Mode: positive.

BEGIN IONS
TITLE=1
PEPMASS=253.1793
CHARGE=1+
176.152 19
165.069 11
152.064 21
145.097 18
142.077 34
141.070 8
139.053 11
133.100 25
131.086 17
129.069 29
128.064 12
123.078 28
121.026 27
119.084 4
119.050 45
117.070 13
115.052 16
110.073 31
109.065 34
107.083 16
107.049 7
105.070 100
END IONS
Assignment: Best ion formula, uncertain: C15H25O3+. It comes off at 369 s.
Peak assignments: 133.100 = C10H13+; 131.086 = C10H11+; 129.069 = C10H9+; 119.050 = C8H7O+; 117.070 = C9H9+; 109.065 = C7H9O+; 107.049 = C7H7O+; 105.070 = C8H9+

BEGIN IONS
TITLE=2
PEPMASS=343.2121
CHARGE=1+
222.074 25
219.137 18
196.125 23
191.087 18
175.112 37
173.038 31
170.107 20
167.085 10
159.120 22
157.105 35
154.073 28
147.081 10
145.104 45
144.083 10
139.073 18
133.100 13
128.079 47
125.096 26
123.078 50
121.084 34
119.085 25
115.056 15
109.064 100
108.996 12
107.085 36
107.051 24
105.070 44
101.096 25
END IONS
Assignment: Best ion formula, uncertain: C18H31O6+. It comes off at 359 s.

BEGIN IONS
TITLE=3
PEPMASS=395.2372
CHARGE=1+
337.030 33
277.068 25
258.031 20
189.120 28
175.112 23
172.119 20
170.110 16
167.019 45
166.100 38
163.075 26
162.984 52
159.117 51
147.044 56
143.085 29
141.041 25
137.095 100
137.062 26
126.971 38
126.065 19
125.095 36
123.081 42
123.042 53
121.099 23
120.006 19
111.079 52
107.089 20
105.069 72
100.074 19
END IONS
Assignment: Fragments with one fitting formula: 159.117 C12H15+, 105.069 C8H9+. No confident formula. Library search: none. It comes off at 373 s.

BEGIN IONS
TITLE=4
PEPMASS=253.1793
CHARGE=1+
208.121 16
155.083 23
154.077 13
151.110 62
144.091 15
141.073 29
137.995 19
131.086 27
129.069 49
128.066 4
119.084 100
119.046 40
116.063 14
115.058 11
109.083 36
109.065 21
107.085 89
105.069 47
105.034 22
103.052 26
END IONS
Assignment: Best ion formula, uncertain: C15H25O3+. It comes off at 367 s.
Peak assignments: 151.110 = C10H15O+; 131.086 = C10H11+; 129.069 = C10H9+; 119.084 = C9H11+; 109.065 = C7H9O+; 107.085 = C8H11+; 105.069 = C8H9+; 105.034 = C7H5O+

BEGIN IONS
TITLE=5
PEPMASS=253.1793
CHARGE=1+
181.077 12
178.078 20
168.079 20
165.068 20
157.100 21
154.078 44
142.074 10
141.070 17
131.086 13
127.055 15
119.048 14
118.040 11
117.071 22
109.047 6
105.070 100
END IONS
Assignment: Best ion formula, uncertain: C15H25O3+. It comes off at 372 s.
Peak assignments: 157.100 = C12H13+; 131.086 = C10H11+; 127.055 = C10H7+; 119.048 = C8H7O+; 105.070 = C8H9+

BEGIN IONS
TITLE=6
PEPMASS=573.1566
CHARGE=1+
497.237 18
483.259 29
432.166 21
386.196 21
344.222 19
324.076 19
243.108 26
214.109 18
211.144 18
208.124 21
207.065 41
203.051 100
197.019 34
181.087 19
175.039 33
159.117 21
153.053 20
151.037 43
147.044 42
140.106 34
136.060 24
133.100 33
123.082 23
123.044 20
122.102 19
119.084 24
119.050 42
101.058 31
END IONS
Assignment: Best ion formula, uncertain: C26H30NaO13+. This scan alone may not settle the call. It comes off at 366 s.
Peak assignments: 243.108 = C8H19O8+; 207.065 = C11H11O4+; 203.051 = C6H12NaO6+; 197.019 = C10H6NaO3+; 181.087 = C10H13O3+; 175.039 = C10H7O3+; 159.117 = C12H15+; 153.053 = C8H9O3+; 147.044 = C9H7O2+; 133.100 = C10H13+; 123.044 = C7H7O2+; 119.050 = C8H7O+; 101.058 = C5H9O2+

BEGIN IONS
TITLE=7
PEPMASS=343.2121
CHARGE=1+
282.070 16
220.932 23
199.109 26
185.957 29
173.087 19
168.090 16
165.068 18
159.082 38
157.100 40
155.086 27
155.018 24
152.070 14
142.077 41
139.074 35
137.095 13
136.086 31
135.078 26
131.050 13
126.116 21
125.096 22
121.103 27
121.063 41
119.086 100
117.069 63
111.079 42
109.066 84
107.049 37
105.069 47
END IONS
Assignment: Fragments with one fitting formula: 155.086 C12H11+, 119.086 C9H11+, 109.066 C7H9O+, 105.069 C8H9+. Candidate ion formulas, none certain: C19H27N4O2+ (score 0.14, explains 79%). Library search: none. It comes off at 359 s.

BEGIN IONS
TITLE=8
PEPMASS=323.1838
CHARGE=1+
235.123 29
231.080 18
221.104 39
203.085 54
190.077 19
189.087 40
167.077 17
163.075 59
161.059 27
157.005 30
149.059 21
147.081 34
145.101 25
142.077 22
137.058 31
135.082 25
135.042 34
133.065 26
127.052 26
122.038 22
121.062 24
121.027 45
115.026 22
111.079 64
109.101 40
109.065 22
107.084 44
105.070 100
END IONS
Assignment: Best ion formula, uncertain: C18H27O5+. It comes off at 385 s.
Peak assignments: 163.075 = C10H11O2+; 161.059 = C10H9O2+; 149.059 = C9H9O2+; 147.081 = C10H11O+; 145.101 = C11H13+; 137.058 = C8H9O2+; 133.065 = C9H9O+; 127.052 = C10H7+; 121.027 = C7H5O2+; 111.079 = C7H11O+; 109.101 = C8H13+; 109.065 = C7H9O+; 107.084 = C8H11+; 105.070 = C8H9+

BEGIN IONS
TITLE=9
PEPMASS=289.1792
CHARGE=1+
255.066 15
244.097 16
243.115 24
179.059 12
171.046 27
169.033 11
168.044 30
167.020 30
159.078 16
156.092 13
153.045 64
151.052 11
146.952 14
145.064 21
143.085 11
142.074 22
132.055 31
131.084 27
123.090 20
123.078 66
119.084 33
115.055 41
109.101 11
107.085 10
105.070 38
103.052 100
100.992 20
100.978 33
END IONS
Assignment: Best ion formula, uncertain: C18H25O3+. Some main peaks are unassigned, so the spectrum may be mixed. It comes off at 385 s.

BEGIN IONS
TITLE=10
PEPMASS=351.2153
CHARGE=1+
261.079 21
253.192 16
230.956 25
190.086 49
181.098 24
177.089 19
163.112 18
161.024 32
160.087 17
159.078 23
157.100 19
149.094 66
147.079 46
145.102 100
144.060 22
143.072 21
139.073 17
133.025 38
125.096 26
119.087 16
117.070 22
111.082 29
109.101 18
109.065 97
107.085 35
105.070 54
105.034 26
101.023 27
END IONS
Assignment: Ion C20H31O5+, likely [M+H]+ of C20H30O5; structure open. It comes off at 361 s.
Peak assignments: 177.089 = C11H13O2+; 163.112 = C11H15O+; 161.024 = C9H5O3+; 157.100 = C12H13+; 147.079 = C10H11O+; 125.096 = C8H13O+; 117.070 = C9H9+; 109.101 = C8H13+; 109.065 = C7H9O+; 107.085 = C8H11+; 105.070 = C8H9+; 105.034 = C7H5O+; 101.023 = C4H5O3+

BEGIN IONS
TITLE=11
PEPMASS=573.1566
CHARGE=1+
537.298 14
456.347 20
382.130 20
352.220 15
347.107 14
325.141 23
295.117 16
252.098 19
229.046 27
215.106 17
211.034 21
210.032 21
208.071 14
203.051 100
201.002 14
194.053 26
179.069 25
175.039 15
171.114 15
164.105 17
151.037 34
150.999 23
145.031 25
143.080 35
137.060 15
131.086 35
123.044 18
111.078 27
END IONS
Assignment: Best ion formula, uncertain: C26H30NaO13+. It comes off at 365 s.
Peak assignments: 347.107 = C16H20NaO7+; 295.117 = C15H19O6+; 229.046 = C11H10NaO4+; 215.106 = C14H15O2+; 203.051 = C6H12NaO6+; 201.002 = C7H5O7+; 175.039 = C10H7O3+; 150.999 = C5H4NaO4+; 137.060 = C8H9O2+; 131.086 = C10H11+; 123.044 = C7H7O2+; 111.078 = C5H12NaO+

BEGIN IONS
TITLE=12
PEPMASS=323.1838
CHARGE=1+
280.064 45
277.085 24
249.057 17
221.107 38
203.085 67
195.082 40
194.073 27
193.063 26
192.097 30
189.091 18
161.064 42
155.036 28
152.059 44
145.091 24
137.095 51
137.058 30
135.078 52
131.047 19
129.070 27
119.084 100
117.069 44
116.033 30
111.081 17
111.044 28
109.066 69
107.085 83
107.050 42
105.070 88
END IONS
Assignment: Best ion formula, uncertain: C18H27O5+. It comes off at 383 s.

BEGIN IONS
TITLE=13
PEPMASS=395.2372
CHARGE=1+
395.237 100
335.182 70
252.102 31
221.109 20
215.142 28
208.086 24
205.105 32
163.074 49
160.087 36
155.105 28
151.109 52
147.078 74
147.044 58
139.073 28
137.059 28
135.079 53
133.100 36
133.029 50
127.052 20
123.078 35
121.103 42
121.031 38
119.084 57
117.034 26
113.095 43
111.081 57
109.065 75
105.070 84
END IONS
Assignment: Fragments with one fitting formula: 133.100 C10H13+, 111.081 C7H11O+, 105.070 C8H9+. No confident formula. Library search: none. It comes off at 365 s.

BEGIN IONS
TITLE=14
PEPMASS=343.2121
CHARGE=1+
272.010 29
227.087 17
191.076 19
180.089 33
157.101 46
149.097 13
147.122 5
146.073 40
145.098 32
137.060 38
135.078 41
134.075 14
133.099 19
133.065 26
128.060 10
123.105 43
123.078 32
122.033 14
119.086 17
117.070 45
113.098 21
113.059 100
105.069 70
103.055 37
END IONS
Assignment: Best ion formula, uncertain: C18H31O6+. This ion alone may not settle the call. It comes off at 382 s.
Peak assignments: 157.101 = C12H13+; 137.060 = C8H9O2+; 133.065 = C9H9O+; 119.086 = C9H11+; 117.070 = C9H9+; 113.059 = C6H9O2+; 105.069 = C8H9+; 103.055 = C8H7+

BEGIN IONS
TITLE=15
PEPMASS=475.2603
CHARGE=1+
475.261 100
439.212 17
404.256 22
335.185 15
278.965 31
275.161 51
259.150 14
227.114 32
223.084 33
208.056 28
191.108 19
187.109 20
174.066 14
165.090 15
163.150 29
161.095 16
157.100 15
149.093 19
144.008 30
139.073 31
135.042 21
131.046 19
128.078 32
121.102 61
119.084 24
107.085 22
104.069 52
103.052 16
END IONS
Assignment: Fragments with one fitting formula: 121.102 C9H13+, 104.069 C4H10NO2+. No confident formula. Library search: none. It comes off at 384 s.

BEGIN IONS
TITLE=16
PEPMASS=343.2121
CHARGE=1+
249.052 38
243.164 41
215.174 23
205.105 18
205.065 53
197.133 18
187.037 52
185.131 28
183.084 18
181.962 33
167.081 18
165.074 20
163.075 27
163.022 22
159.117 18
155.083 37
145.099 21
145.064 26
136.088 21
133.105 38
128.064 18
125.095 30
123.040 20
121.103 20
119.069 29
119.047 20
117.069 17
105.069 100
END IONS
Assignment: Fragments with one fitting formula: 159.117 C12H15+, 119.069 C5H11O3+, 105.069 C8H9+. No confident formula. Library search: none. It comes off at 364 s.

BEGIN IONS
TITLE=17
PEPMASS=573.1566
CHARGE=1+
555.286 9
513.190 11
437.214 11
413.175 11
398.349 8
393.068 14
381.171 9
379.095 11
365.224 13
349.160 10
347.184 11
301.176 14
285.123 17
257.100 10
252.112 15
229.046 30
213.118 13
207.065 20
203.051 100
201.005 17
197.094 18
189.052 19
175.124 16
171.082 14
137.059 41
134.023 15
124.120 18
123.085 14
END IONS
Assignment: Best ion formula, uncertain: C26H30NaO13+. It comes off at 376 s.
Peak assignments: 393.068 = C14H17O13+; 381.171 = C23H25O5+; 285.123 = C19H18NaO+; 229.046 = C11H10NaO4+; 207.065 = C11H11O4+; 203.051 = C6H12NaO6+; 189.052 = C9H10NaO3+; 137.059 = C8H9O2+

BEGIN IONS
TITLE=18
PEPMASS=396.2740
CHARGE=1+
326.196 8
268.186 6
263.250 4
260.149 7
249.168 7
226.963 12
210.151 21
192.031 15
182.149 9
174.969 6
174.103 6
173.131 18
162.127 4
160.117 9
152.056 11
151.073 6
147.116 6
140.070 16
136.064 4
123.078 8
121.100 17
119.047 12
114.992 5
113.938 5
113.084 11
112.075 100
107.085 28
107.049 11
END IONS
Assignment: Best ion formula, uncertain: C22H38NO5+. It comes off at 381 s.
Peak assignments: 326.196 = C17H28NO5+; 260.149 = C12H22NO5+; 249.168 = C12H25O5+; 173.131 = C13H17+; 152.056 = C4H10NO5+; 151.073 = C9H11O2+; 147.116 = C11H15+; 140.070 = C7H10NO2+; 121.100 = C9H13+; 112.075 = C6H10NO+; 107.085 = C8H11+; 107.049 = C7H7O+

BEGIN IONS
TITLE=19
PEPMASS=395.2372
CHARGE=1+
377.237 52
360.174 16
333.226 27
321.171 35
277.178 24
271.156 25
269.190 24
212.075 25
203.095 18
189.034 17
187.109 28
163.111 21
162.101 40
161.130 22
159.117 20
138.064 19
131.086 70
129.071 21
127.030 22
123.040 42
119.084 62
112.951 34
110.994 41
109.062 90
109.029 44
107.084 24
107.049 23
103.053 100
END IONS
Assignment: Fragments with one fitting formula: 159.117 C12H15+, 131.086 C10H11+, 109.029 C6H5O2+. No confident formula. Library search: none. It comes off at 375 s.

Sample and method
Sample origin: Oldenlandia diffusa
Acquired on: 6545 Q-TOF LC/MS
Preparation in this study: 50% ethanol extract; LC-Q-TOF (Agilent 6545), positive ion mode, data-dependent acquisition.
Run details: extract: 50% ethanol; material: herbal medicine (traditional Chinese medicine) extract
Data set: TCM BHSSC 50% EtOH extract Positive ion data
Repository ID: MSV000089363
